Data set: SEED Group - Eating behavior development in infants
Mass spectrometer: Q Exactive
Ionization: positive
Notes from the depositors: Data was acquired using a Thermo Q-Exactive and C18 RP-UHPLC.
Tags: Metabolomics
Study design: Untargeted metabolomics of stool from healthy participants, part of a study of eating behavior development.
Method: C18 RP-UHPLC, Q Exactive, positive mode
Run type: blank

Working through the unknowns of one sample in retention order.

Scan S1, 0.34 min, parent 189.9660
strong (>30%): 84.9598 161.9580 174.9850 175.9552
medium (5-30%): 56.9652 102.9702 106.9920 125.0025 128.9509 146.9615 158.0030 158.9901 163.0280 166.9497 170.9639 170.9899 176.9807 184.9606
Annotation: Likely inorganic or metal-containing ion.

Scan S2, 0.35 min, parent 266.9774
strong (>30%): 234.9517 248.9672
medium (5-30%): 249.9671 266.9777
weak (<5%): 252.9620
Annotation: Likely inorganic or metal-containing ion.

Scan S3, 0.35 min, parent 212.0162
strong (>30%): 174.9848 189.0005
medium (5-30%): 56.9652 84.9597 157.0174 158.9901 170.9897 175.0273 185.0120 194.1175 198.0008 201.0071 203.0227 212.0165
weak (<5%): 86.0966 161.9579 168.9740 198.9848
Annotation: Probably not a sample metabolite as such: calcium adduct ion, CaC6H10N3OS+.
